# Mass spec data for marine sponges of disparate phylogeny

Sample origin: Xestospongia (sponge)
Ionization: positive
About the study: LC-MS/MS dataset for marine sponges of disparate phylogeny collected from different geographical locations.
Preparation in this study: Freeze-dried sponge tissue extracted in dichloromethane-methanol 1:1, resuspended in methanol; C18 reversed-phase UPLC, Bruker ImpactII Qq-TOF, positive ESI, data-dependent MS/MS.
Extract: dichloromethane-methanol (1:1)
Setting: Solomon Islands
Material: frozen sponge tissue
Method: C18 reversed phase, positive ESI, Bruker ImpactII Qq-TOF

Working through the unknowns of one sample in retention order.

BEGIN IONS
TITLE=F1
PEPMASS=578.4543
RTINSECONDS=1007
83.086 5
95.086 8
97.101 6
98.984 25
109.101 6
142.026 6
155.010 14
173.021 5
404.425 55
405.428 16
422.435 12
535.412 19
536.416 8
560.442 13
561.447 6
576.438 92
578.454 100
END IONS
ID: Ion formula C31H65NO6P+; adduct and structure open. Likely class: Glycerophospholipids. Confidence 0.96.
Peak assignments: 83.086 C6H11+; 95.086 C7H11+; 97.101 C7H13+; 98.984 H4O4P+; 109.101 C8H13+; 142.026 C2H9NO4P+; 155.010 C3H8O5P+; 173.021 C3H10O6P+; 404.425 C28H54N+ loss of C3H11O6P; 422.435 C28H56NO+ loss of C3H9O5P; 535.412 C29H60O6P+ loss of C2H5N; 560.442 C31H63NO5P+ loss of H2O; 578.454 precursor

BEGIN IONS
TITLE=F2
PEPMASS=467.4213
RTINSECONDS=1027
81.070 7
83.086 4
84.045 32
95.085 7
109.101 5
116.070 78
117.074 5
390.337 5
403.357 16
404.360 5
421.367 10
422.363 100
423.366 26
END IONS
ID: Ion formula probably C28H55N2O3+. Confidence 0.64.
Peak assignments: 81.070 C6H9+; 83.086 C6H11+; 84.045 C4H6NO+; 95.085 C7H11+; 109.101 C8H13+; 116.070 C5H10NO2+; 390.337 C25H44NO2+ loss of C3H11NO; 403.357 C27H47O2+ loss of CH8N2O; 421.367 C27H49O3+ loss of CH6N2; 422.363 C26H48NO3+ loss of C2H7N

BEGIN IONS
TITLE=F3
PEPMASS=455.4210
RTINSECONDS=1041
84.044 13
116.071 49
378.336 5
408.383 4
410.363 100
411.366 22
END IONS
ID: Precursor loses C2H7N to 410.363. Fragments with one fitting formula: 116.071 C5H10NO2+, 84.044 C4H6NO+. Tentative formulas, best first: C27H55N2O3+, score 0.47. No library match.
